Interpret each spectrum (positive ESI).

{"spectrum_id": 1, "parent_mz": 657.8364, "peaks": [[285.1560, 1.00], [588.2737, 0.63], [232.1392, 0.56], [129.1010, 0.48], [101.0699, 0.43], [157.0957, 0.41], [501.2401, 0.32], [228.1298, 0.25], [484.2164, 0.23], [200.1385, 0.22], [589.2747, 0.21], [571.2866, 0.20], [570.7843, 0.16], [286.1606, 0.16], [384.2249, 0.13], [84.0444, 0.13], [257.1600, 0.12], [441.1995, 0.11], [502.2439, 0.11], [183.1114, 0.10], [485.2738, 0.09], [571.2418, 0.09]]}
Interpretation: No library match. Formula: undetermined. Fragments with one fitting formula: 101.0699 C4H9N2O+, 84.0444 C4H6NO+. RT = 175 s

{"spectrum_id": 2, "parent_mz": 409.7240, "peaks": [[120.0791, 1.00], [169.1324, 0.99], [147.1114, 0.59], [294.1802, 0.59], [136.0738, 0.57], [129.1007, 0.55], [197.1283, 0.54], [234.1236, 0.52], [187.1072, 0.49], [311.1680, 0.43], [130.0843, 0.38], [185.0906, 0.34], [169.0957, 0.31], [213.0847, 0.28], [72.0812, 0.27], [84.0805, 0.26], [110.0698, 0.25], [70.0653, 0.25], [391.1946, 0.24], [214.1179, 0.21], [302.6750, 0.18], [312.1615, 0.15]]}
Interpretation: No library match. Formula: undetermined. Fragments with one fitting formula: 84.0805 C5H10N+, 72.0812 C4H10N+, 70.0653 C4H8N+. Often a marker: 84.0805 (lysine or pipecolate immonium), 70.0653 (proline immonium); isomers are possible. RT = 177 s

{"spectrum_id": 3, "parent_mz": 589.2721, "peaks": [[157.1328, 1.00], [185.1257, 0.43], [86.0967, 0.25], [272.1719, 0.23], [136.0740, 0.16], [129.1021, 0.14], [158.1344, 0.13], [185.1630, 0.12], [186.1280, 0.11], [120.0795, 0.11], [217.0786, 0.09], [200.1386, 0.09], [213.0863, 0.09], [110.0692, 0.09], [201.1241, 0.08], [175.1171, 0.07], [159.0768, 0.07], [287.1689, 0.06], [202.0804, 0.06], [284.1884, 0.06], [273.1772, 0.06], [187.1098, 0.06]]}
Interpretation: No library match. Formula: undetermined. Fragments with one fitting formula: 129.1021 C6H13N2O+, 120.0795 C8H10N+, 86.0967 C5H12N+. Often a marker: 86.0967 (leucine or isoleucine immonium); isomers are possible. RT = 179 s

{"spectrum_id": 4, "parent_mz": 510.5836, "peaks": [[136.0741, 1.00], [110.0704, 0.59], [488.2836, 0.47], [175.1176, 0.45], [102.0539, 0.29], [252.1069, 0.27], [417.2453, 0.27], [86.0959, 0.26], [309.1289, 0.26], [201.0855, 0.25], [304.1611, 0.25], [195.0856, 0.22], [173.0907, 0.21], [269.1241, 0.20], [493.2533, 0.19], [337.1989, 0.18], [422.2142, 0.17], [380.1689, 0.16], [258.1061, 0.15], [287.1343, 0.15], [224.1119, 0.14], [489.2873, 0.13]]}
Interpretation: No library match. Formula: undetermined. Fragments with one fitting formula: 102.0539 C4H8NO2+, 86.0959 C5H12N+. Often a marker: 86.0959 (leucine or isoleucine immonium); isomers are possible. RT = 180 s

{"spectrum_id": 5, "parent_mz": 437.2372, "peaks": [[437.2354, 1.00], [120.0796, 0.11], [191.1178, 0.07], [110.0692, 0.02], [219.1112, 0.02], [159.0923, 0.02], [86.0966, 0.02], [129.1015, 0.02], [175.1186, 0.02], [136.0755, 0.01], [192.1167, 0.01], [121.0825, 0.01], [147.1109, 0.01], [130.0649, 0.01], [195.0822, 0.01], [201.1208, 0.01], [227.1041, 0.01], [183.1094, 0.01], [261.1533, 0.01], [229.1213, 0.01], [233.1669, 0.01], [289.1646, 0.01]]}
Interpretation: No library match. Formula: undetermined. Fragments with one fitting formula: 147.1109 C6H15N2O2+, 136.0755 C8H10NO+, 130.0649 C9H8N+, 120.0796 C8H10N+, 86.0966 C5H12N+. Often a marker: 120.0796 (phenylalanine immonium), 86.0966 (leucine or isoleucine immonium); isomers are possible. RT = 180 s

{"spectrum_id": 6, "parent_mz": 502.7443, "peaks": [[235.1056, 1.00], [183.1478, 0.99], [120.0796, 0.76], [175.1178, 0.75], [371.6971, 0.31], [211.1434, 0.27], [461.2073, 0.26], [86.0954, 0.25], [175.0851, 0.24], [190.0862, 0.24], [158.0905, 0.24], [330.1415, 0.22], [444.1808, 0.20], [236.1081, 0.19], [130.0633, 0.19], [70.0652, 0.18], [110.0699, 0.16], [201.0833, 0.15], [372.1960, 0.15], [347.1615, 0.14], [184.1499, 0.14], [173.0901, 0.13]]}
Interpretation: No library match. Formula: undetermined. Fragments with one fitting formula: 120.0796 C8H10N+, 86.0954 C5H12N+, 70.0652 C4H8N+. Often a marker: 120.0796 (phenylalanine immonium), 86.0954 (leucine or isoleucine immonium), 70.0652 (proline immonium); isomers are possible. RT = 180 s

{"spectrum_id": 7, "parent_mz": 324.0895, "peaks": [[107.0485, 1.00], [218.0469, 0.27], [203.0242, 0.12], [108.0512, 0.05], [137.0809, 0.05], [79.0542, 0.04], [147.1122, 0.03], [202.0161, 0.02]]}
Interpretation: Ion formula probably C15H18NO5S+. RT = 182 s.
Assigned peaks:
  107.0485 C7H7O+
  137.0809 C5H13O4+
  218.0469 C8H12NO4S+

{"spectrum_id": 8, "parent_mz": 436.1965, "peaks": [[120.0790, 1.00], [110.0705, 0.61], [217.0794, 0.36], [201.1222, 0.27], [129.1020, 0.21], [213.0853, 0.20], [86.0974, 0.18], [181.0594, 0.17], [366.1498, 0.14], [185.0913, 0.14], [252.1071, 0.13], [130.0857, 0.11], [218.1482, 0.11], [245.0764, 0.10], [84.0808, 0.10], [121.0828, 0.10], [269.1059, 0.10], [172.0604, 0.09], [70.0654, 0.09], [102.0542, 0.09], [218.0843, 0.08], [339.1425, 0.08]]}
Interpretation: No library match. Formula: undetermined. Fragments with one fitting formula: 129.1020 C6H13N2O+, 102.0542 C4H8NO2+, 84.0808 C5H10N+, 70.0654 C4H8N+. RT = 184 s

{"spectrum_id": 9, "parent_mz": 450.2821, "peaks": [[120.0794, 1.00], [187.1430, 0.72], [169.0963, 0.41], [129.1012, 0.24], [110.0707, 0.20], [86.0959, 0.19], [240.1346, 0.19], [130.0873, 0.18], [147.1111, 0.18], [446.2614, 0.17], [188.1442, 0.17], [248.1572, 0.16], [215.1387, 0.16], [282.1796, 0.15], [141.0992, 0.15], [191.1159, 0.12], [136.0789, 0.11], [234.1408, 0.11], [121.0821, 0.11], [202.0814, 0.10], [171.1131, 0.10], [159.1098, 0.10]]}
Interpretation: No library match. Formula: undetermined. Fragments with one fitting formula: 147.1111 C6H15N2O2+, 120.0794 C8H10N+, 86.0959 C5H12N+. Often a marker: 120.0794 (phenylalanine immonium), 86.0959 (leucine or isoleucine immonium); isomers are possible. RT = 184 s

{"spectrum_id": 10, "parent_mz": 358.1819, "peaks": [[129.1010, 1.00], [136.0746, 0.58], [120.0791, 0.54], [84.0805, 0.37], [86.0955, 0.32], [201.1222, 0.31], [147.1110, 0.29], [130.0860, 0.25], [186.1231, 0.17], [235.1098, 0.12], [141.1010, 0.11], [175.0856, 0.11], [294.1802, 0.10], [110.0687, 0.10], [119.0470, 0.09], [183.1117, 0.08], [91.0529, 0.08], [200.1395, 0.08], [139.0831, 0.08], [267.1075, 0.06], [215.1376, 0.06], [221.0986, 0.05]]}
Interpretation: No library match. Formula: undetermined. Fragments with one fitting formula: 147.1110 C6H15N2O2+, 130.0860 C6H12NO2+, 86.0955 C5H12N+, 84.0805 C5H10N+. Often a marker: 86.0955 (leucine or isoleucine immonium), 84.0805 (lysine or pipecolate immonium); isomers are possible. RT = 185 s

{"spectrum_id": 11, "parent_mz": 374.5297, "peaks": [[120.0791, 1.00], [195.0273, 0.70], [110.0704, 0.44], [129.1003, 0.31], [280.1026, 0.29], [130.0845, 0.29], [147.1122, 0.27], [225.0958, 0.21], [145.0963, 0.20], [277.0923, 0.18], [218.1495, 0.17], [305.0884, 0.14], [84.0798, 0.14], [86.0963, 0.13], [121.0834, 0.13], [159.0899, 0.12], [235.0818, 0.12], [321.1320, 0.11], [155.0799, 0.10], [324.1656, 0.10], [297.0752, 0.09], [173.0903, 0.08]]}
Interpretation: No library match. Formula: undetermined. Fragments with one fitting formula: 86.0963 C5H12N+, 84.0798 C5H10N+. RT = 185 s

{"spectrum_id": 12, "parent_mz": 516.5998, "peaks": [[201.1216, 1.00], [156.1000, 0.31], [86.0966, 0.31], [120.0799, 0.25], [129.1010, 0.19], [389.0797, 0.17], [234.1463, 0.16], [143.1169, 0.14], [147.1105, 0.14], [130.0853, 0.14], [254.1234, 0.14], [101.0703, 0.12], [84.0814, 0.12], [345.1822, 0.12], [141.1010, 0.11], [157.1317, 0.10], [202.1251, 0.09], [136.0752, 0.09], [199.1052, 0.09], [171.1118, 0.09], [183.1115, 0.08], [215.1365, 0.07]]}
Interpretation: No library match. Formula: undetermined. Fragments with one fitting formula: 147.1105 C6H15N2O2+, 136.0752 C8H10NO+, 120.0799 C8H10N+, 101.0703 C4H9N2O+, 86.0966 C5H12N+, 84.0814 C5H10N+. Often a marker: 120.0799 (phenylalanine immonium), 86.0966 (leucine or isoleucine immonium); isomers are possible. RT = 186 s

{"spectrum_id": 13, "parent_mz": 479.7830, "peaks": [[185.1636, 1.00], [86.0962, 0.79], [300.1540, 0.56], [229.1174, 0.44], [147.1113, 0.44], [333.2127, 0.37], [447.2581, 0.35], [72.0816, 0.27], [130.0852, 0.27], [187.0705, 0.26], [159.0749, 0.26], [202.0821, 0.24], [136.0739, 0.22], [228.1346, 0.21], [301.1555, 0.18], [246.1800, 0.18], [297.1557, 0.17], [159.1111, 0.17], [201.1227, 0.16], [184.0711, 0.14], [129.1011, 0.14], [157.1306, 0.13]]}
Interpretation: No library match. Formula: undetermined. Fragments with one fitting formula: 86.0962 C5H12N+. RT = 188 s

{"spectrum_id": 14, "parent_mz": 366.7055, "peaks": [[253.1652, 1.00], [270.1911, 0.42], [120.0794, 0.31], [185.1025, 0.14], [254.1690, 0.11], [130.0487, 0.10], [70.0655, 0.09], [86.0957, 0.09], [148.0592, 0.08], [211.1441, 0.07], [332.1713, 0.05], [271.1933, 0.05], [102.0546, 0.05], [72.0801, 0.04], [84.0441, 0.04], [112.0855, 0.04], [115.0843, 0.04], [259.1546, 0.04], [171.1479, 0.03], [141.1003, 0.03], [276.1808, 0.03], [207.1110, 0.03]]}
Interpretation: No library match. Formula: undetermined. Fragments with one fitting formula: 130.0487 C5H8NO3+, 120.0794 C8H10N+, 86.0957 C5H12N+, 70.0655 C4H8N+. Often a marker: 120.0794 (phenylalanine immonium); isomers are possible. RT = 189 s

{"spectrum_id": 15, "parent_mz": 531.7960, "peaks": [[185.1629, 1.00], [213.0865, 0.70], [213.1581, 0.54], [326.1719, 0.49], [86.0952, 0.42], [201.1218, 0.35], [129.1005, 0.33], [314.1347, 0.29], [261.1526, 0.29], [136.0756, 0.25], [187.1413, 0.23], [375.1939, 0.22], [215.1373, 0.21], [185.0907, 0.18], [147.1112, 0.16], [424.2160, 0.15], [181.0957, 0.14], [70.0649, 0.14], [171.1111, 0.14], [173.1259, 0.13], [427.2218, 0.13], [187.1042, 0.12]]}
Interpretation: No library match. Formula: undetermined. Fragments with one fitting formula: 147.1112 C6H15N2O2+, 136.0756 C8H10NO+, 86.0952 C5H12N+, 70.0649 C4H8N+. Often a marker: 136.0756 (tyrosine immonium), 86.0952 (leucine or isoleucine immonium); isomers are possible. RT = 190 s

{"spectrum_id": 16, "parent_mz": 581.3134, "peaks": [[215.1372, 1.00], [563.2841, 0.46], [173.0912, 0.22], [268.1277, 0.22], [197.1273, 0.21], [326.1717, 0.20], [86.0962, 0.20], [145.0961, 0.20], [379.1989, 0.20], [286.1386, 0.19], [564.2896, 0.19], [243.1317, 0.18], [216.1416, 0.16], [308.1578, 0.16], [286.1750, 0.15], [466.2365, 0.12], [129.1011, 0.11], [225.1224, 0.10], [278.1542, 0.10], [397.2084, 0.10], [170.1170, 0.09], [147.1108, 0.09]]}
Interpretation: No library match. Formula: undetermined. Fragments with one fitting formula: 170.1170 C9H16NO2+, 147.1108 C6H15N2O2+, 86.0962 C5H12N+. Often a marker: 86.0962 (leucine or isoleucine immonium); isomers are possible. RT = 191 s

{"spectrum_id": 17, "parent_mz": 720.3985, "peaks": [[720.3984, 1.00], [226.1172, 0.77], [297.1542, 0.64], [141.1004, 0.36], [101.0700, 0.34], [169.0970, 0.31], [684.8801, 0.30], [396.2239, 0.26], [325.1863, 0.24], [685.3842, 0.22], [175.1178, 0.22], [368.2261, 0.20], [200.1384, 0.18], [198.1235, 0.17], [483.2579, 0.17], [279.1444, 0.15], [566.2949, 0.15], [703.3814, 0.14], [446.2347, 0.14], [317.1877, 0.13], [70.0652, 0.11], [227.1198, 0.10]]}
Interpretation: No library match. Formula: undetermined. Fragments with one fitting formula: 101.0700 C4H9N2O+, 70.0652 C4H8N+. RT = 193 s

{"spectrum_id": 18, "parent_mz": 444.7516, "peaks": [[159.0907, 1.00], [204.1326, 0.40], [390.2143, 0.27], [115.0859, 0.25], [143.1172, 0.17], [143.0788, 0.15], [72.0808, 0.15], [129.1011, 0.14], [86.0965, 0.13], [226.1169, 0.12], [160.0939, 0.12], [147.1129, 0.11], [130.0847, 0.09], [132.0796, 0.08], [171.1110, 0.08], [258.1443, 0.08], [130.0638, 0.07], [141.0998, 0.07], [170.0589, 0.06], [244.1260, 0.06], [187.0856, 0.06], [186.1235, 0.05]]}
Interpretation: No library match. Formula: undetermined. Fragments with one fitting formula: 132.0796 C9H10N+, 130.0638 C9H8N+, 115.0859 C5H11N2O+, 86.0965 C5H12N+, 72.0808 C4H10N+. RT = 195 s

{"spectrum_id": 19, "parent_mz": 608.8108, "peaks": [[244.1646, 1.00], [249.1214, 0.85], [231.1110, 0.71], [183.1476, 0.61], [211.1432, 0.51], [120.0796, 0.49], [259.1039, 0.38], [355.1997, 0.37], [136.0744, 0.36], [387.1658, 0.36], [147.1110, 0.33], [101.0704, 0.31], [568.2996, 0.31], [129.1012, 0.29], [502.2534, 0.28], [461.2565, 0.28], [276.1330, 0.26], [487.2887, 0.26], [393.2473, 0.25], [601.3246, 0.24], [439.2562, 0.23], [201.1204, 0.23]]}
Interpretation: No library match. Formula: undetermined. Fragments with one fitting formula: 147.1110 C6H15N2O2+, 120.0796 C8H10N+, 101.0704 C4H9N2O+. Often a marker: 120.0796 (phenylalanine immonium); isomers are possible. RT = 196 s

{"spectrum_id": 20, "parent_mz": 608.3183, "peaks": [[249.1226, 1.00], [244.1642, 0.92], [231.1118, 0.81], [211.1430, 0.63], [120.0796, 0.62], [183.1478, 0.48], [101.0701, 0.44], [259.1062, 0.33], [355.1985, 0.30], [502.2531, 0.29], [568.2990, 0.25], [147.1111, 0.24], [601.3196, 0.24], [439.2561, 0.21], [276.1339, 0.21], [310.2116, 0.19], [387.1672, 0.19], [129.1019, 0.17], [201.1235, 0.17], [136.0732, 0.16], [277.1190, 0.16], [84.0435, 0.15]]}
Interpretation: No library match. Formula: undetermined. Fragments with one fitting formula: 147.1111 C6H15N2O2+, 129.1019 C6H13N2O+, 120.0796 C8H10N+, 101.0701 C4H9N2O+, 84.0435 C4H6NO+. Often a marker: 120.0796 (phenylalanine immonium), 84.0435 (glutamate or glutamine fragment); isomers are possible. RT = 196 s

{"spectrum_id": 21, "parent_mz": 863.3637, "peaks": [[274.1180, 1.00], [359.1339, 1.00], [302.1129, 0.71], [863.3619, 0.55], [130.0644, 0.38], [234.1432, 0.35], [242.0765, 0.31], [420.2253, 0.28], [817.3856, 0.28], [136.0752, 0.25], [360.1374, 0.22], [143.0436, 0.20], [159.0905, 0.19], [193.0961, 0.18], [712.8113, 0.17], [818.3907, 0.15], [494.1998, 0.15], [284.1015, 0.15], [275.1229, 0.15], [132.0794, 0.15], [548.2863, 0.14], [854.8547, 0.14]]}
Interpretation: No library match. Formula: undetermined. Fragments with one fitting formula: 136.0752 C8H10NO+, 132.0794 C9H10N+, 130.0644 C9H8N+. Often a marker: 136.0752 (tyrosine immonium), 130.0644 (indole methylene); isomers are possible. RT = 196 s

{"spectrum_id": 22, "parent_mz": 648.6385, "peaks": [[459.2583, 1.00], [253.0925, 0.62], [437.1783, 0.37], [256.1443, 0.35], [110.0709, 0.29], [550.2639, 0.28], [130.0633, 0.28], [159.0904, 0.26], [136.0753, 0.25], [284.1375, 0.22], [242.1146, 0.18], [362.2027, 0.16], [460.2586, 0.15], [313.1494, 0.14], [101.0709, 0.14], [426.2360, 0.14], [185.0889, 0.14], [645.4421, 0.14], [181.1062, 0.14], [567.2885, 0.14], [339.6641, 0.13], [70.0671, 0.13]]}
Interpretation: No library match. Formula: undetermined. Fragments with one fitting formula: 136.0753 C8H10NO+, 101.0709 C4H9N2O+. Often a marker: 136.0753 (tyrosine immonium); isomers are possible. RT = 197 s

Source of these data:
Organism: Mus musculus
Instrument: impact
Method: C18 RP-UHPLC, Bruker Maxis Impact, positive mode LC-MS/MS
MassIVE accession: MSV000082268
